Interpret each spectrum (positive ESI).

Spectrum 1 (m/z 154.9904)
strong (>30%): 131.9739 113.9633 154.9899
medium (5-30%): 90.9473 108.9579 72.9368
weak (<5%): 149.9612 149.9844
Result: Reads as inorganic or metal-containing ion. Retention time: 14.0 min.

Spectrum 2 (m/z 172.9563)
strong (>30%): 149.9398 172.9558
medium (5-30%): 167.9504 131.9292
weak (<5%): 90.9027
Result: Reads as inorganic or metal-containing ion. Retention time: 14.1 min.

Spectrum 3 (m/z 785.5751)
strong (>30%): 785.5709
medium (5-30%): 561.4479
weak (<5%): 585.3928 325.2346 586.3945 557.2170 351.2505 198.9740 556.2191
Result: Likely formula C42H82O11 ([M+Na]+, ion C42H82NaO11+). Likely class: Glycerolipids. Another ion of the same compound would help confirm this. Retention time: 12.6 min.
Fragment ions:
- m/z 785.5709 C42H82NaO11+ (precursor)
- m/z 561.4479 C33H62NaO5+
- m/z 325.2346 C17H34NaO4+

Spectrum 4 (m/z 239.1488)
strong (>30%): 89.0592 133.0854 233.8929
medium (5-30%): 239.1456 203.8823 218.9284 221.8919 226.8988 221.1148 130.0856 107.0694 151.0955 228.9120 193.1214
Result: [M+H]+ of C10H22O6, probably pentaethylene glycol, OCCOCCOCCOCCOCCO. Likely class: Organooxygen compounds. Retention time: 14.1 min.
Fragment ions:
- m/z 239.1456 C10H23O6+ (precursor)
- m/z 151.0955 C6H15O4+ (*OCCOCCOCCO)
- m/z 107.0694 C4H11O3+ (*OCCOCCO)
- m/z 89.0592 C4H9O2+ (*CCOCCO)
Structure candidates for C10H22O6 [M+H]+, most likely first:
- pentaethylene glycol, OCCOCCOCCOCCOCCO, p=0.79
- none of these, p=0.21

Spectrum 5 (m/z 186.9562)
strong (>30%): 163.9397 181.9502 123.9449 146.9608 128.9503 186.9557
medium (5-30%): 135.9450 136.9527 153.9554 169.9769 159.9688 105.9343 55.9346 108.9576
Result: Reads as inorganic or metal-containing ion. Retention time: 14.1 min.

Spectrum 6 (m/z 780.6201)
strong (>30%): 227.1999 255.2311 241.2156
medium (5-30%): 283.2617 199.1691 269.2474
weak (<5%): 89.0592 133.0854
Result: Best ion formula, uncertain: C42H86NO11+. Retention time: 12.6 min.
Fragment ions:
- m/z 283.2617 C18H35O2+
- m/z 269.2474 C17H33O2+
- m/z 255.2311 C16H31O2+
- m/z 241.2156 C15H29O2+
- m/z 227.1999 C14H27O2+
- m/z 199.1691 C12H23O2+
Structure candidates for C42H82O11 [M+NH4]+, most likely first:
- CCCCCCCCCCCCCC(=O)OCCOCCOCCOCCOCCOCCOCCOCCOC(=O)CCCCCCCCCCC (in silico), p=0.21
- none of these, p=0.79

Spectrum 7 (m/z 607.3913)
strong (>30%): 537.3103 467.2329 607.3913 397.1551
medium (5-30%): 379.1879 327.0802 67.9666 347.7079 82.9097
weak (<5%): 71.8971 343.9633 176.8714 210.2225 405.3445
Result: Likely formula C38H55O4P ([M+H]+, ion C38H56O4P+). Likely class: Organic phosphoric acids and derivatives. Retention time: 13.1 min.
Fragment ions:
- m/z 607.3913 C38H56O4P+ (precursor)
- m/z 537.3103 C33H46O4P+ loss of C5H10
- m/z 467.2329 C28H36O4P+
- m/z 397.1551 C23H26O4P+
Structure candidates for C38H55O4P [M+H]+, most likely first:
- CCC(C)(C)c1ccc(OP(=O)(Oc2ccccc2)Oc2ccc(C(C)(C)CC)cc2C(C)(C)CC)c(C(C)(C)CC)c1 (in silico), p=0.10
- CCC(C)(C)c1ccc(OP(=O)(Oc2ccc(C(C)(C)CC)cc2)Oc2ccc(C(C)(C)CC)cc2C(C)(C)CC)cc1 (in silico), p=0.06
- none of these, p=0.84

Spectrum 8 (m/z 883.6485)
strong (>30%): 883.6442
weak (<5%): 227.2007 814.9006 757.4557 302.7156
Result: Best ion formula, uncertain: C48H92NaO12+. Retention time: 13.5 min.
Fragment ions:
- m/z 883.6442 C48H92NaO12+ (precursor)
- m/z 227.2007 C14H27O2+

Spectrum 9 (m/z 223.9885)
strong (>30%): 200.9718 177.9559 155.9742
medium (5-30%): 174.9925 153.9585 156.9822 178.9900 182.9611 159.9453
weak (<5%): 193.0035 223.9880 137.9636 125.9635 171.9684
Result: Reads as inorganic or metal-containing ion. Retention time: 14.0 min.

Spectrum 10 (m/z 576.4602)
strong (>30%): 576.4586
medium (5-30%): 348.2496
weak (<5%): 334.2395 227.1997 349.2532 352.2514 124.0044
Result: Likely NAGly 15:0/16:0, CCCCCCCCCCCCCCC(=O)OC(CCCCCCCC)CCCCCCC(=O)NCC(=O)O or a close isomer (C33H63NO5, [M+Na]+). Likely class: Carboxylic acids and derivatives. A better scan would help confirm this. Retention time: 13.5 min.
Fragment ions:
- m/z 576.4586 C33H63NNaO5+ (precursor)
- m/z 348.2496 C19H35NNaO3+
- m/z 227.1997 C14H27O2+
Structure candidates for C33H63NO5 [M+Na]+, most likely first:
- Topostin B-553, CCCCCCCCCCCCCC(CC(=O)NCC(=O)O)OC(=O)CCCCCCCCCCCC(C)C, p=0.26
- NAGly 15:0/16:0, CCCCCCCCCCCCCCC(=O)OC(CCCCCCCC)CCCCCCC(=O)NCC(=O)O, p=0.24
- CC(C)CCCCCCCCCCCC(=O)OC(CCCCCCCCCCC(C)C)CC(=O)NCC(=O)O, p=0.07
- CC(C)CCCCCCCCCCCC(CC(=O)NCC(=O)O)OC(=O)CCCCCCCCCCC(C)C, p=0.05
- none of these, p=0.38

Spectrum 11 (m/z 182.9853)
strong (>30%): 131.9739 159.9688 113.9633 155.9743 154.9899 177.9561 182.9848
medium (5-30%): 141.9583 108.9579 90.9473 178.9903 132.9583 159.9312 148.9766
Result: Reads as inorganic or metal-containing ion. Retention time: 14.0 min.

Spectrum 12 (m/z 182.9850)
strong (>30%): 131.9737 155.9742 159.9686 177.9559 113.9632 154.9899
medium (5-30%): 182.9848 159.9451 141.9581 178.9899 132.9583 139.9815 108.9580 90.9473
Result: Reads as inorganic or metal-containing ion. Retention time: 14.2 min.

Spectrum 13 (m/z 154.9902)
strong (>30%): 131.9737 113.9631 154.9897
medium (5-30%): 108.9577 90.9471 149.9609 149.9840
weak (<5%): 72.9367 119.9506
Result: Reads as inorganic or metal-containing ion. Retention time: 14.3 min.

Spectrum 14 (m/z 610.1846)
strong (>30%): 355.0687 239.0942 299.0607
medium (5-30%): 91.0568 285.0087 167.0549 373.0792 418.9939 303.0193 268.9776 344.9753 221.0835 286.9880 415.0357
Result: Reads as siloxane background ion. Retention time: 13.7 min.

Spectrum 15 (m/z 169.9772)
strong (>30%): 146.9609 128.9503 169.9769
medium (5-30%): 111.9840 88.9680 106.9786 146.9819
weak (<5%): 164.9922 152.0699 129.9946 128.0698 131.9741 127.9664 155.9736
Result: Reads as inorganic or metal-containing ion. Retention time: 14.2 min.

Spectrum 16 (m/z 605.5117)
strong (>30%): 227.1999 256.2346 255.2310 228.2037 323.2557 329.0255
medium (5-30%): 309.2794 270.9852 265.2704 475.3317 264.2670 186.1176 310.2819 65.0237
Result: Best ion formula, uncertain: C36H70NaO5+. A better scan would help confirm this. Retention time: 13.0 min.

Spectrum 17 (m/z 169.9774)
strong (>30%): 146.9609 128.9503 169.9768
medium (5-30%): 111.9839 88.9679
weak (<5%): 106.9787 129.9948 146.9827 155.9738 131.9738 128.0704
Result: Reads as inorganic or metal-containing ion. Retention time: 14.1 min.

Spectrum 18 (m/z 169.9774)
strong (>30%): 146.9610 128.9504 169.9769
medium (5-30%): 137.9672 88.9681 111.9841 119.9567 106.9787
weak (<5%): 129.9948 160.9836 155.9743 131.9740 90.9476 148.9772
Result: Reads as inorganic or metal-containing ion. Retention time: 14.0 min.

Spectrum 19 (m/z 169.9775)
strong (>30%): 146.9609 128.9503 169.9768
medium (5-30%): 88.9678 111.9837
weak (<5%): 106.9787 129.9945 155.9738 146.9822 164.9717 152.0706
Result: Reads as inorganic or metal-containing ion. Retention time: 14.0 min.

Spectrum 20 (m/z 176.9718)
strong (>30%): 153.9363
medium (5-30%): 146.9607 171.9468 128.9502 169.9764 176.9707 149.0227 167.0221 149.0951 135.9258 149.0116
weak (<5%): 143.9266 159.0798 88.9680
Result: Reads as inorganic or metal-containing ion. Retention time: 14.1 min.

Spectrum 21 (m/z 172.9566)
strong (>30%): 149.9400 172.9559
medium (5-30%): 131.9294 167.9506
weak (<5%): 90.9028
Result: Reads as inorganic or metal-containing ion. Retention time: 14.0 min.

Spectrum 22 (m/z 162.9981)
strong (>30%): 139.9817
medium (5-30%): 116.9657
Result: Reads as inorganic or metal-containing ion. A better scan would help confirm this. Retention time: 14.1 min.

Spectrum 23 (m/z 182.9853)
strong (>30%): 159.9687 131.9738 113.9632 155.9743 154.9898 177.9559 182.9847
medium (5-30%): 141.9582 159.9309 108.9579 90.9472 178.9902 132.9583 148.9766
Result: Reads as inorganic or metal-containing ion. Retention time: 14.0 min.

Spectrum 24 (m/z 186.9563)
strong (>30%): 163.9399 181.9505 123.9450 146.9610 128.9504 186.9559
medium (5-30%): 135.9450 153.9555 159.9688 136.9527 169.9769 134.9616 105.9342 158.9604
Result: Reads as inorganic or metal-containing ion. Retention time: 14.0 min.

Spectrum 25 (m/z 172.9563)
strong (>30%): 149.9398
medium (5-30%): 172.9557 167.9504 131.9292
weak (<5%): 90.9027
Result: Reads as inorganic or metal-containing ion. Retention time: 14.2 min.

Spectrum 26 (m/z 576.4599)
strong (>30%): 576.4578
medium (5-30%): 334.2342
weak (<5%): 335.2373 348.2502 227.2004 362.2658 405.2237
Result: Likely NAGly 15:0/16:0, CCCCCCCCCCCCCCC(=O)OC(CCCCCCCC)CCCCCCC(=O)NCC(=O)O or a close isomer (C33H63NO5, [M+Na]+). Likely class: Carboxylic acids and derivatives. Retention time: 13.1 min.
Fragment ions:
- m/z 576.4578 C33H63NNaO5+ (precursor)
- m/z 348.2502 C19H35NNaO3+
- m/z 334.2342 C18H33NNaO3+
- m/z 227.2004 C14H27O2+
Structure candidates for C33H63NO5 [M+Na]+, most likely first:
- Topostin B-553, CCCCCCCCCCCCCC(CC(=O)NCC(=O)O)OC(=O)CCCCCCCCCCCC(C)C, p=0.29
- NAGly 15:0/16:0, CCCCCCCCCCCCCCC(=O)OC(CCCCCCCC)CCCCCCC(=O)NCC(=O)O, p=0.26
- CC(C)CCCCCCCCCCCC(=O)OC(CCCCCCCCCCC(C)C)CC(=O)NCC(=O)O, p=0.08
- CC(C)CCCCCCCCCCCC(CC(=O)NCC(=O)O)OC(=O)CCCCCCCCCCC(C)C, p=0.05
- none of these, p=0.32

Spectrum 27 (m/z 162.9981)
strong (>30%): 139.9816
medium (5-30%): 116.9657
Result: Reads as inorganic or metal-containing ion. A better scan would help confirm this. Retention time: 14.2 min.

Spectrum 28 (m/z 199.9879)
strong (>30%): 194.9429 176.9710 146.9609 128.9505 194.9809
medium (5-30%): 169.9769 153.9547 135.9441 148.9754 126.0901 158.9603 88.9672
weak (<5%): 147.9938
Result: Reads as inorganic or metal-containing ion. Retention time: 14.2 min.

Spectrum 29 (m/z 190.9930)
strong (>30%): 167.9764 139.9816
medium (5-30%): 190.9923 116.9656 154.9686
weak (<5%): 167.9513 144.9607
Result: Reads as inorganic or metal-containing ion. Retention time: 14.2 min.

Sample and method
Source given for the study: environmental samples
Mass spectrometer: LTQ Orbitrap Elite
Material: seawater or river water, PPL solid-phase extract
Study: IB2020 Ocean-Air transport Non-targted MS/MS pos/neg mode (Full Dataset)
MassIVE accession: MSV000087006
